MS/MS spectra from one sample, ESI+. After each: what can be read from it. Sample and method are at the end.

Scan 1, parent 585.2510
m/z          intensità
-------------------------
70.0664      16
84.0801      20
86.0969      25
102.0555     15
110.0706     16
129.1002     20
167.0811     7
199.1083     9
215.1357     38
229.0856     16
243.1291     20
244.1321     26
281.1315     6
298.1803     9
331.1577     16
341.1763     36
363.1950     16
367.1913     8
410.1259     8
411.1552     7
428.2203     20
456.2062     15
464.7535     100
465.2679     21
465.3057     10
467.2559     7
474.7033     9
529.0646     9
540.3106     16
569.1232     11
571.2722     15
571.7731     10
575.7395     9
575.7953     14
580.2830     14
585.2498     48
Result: Small ions: 110.0706 C5H8N3+, 86.0969 C5H12N+, 84.0801 C5H10N+. No formula scored well. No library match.

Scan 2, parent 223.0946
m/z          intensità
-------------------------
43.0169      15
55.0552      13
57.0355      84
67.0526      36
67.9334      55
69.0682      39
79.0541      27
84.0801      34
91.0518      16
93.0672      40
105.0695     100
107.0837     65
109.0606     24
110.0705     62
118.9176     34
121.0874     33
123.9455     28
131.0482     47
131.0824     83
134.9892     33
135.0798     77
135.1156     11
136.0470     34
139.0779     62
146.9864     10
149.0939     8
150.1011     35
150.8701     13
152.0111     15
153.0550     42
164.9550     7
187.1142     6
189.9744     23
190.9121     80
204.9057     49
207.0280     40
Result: Mass differences fit C5H8O4 to 91.0518. Small ions: 153.0550 C8H9O3+, 110.0705 C5H8N3+, 105.0695 C8H9+. No formula scored well. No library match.

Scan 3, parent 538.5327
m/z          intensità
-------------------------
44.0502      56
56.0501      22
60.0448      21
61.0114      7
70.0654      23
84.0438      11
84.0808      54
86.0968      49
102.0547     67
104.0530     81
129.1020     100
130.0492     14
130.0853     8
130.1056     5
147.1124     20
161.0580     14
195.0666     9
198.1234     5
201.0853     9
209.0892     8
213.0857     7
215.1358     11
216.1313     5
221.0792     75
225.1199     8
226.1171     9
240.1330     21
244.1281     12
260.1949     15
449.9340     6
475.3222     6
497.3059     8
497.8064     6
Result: Small ions: 129.1020 C6H13N2O+, 102.0547 C4H8NO2+, 44.0502 C2H6N+. No formula scored well. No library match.

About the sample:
Organism: Homo sapiens
Instrument: 6545 Q-TOF LC/MS
Study: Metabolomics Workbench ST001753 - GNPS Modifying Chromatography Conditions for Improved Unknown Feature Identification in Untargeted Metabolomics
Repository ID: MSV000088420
